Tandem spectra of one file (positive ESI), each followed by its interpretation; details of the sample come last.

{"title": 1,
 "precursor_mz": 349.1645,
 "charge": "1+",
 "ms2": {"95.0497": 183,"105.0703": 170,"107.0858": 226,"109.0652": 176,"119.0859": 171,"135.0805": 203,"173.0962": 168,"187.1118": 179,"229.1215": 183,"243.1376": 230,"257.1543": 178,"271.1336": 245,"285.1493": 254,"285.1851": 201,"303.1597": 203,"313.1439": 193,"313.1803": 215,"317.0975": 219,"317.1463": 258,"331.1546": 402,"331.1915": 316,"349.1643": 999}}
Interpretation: Losses from the precursor: H2O to 331.1546, 2 H2O to 313.1439, CH2O2 to 303.1597, CH2O2 + H2O to 285.1493. Ion C19H25O6+, likely [M+H]+ of C19H24O6; structure open. (p = 0.85). Retention 6.5 min.

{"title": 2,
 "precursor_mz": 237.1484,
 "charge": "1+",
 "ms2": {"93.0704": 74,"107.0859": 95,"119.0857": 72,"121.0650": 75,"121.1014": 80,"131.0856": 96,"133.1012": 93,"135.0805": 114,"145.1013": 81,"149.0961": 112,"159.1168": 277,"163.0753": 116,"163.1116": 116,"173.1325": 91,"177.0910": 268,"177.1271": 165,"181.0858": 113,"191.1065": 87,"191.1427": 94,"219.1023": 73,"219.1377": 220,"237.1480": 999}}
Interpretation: Losses from the precursor: H2O to 219.1377, CH2O2 to 191.1427, C4H8 to 181.0858, C2H4O2 to 177.1271. Ion C14H21O3+, likely [M+H]+ of C14H20O3; structure open. (p = 0.88). Retention 6.5 min.

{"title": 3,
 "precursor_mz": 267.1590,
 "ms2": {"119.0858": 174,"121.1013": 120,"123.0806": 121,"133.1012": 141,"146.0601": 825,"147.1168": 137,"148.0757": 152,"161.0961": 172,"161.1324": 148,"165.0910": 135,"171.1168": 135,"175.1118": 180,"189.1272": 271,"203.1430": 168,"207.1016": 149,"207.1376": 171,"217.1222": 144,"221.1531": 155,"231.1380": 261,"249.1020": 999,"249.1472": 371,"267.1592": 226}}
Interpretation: Losses from the precursor: 2 H2O to 231.1380, CH2O2 to 221.1531, C2H4O2 to 207.1376, CH2O2 + H2O to 203.1430. Ion C15H23O4+, likely [M+H]+ of C15H22O4; structure open. (p = 0.85). Retention 6.6 min.

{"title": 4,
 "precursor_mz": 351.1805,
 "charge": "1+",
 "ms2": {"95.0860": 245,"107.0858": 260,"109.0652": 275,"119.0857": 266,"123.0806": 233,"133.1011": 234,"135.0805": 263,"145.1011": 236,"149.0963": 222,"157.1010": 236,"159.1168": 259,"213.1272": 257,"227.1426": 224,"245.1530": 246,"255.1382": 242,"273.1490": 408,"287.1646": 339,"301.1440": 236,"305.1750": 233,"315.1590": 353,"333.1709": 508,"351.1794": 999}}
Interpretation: Losses from the precursor: H2O to 333.1709, 2 H2O to 315.1590, CH2O2 to 305.1750, CH2O2 + H2O to 287.1646. Assigned ions: 315.1590 C19H23O4+, 287.1646 C18H23O3+, 273.1490 C17H21O3+, 135.0805 C9H11O+, 119.0857 C9H11+, 109.0652 C7H9O+. Ion C19H27O6+, likely [M+H]+ of C19H26O6; structure open. (p = 0.90). Retention 6.6 min.

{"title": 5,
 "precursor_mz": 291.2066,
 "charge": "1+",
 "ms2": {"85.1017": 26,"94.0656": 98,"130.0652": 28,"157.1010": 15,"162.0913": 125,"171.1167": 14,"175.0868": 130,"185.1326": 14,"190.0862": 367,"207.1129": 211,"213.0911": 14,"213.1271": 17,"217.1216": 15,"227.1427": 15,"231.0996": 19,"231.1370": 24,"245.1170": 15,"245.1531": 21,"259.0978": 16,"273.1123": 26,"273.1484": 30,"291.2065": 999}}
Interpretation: Ion C17H27N2O2+, likely [M+H]+ of C17H26N2O2; structure open. (p = 0.87). Retention 6.5 min.

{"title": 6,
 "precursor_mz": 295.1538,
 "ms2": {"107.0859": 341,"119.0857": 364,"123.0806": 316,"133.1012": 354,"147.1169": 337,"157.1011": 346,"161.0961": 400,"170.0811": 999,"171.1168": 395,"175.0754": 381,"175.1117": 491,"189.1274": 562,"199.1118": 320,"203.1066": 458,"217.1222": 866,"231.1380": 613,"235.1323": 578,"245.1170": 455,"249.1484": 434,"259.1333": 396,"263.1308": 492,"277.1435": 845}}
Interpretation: Losses from the precursor: H2O to 277.1435, CH2O2 to 249.1484, C2H4O2 to 235.1323, CH2O2 + H2O to 231.1380. By mass alone: 171.1168 C13H15+, 157.1011 C12H13+, 119.0857 C9H11+. Retention 6.5 min.

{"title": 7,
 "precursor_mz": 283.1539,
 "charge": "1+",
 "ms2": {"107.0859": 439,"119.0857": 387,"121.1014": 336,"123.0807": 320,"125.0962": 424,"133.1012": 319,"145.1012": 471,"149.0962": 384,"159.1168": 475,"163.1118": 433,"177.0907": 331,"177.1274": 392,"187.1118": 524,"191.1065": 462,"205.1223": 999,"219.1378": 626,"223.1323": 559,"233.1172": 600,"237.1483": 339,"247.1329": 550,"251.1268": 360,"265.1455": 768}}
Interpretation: Losses from the precursor: CH4O to 251.1268, 2 H2O to 247.1329, C2H4O2 to 223.1323, CH2O2 + H2O to 219.1378. Fragment formulas: 247.1329 C15H19O3+, 233.1172 C14H17O3+, 223.1323 C13H19O3+, 219.1378 C14H19O2+, 205.1223 C13H17O2+, 187.1118 C13H15O+. Ion C15H23O5+, likely [M+H]+ of C15H22O5; structure open. (p = 0.86). Retention 6.5 min.

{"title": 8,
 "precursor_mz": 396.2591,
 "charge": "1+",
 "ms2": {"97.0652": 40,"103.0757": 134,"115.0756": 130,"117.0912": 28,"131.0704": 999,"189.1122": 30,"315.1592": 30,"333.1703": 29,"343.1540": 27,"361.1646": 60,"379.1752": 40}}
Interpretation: Fragments: 131.0704 C6H11O3+, 115.0756 C6H11O2+, 103.0757 C5H11O2+, 97.0652 C6H9O+. Tentative composition C18H38NO8+. (p = 0.53). Retention 6.5 min.

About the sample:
Source given for the study: environmental samples
MS platform: Q Exactive
Preparation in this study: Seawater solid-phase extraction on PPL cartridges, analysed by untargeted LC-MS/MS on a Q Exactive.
Sample: material: coastal sea water DOM; extract: PPL solid-phase extraction
Study: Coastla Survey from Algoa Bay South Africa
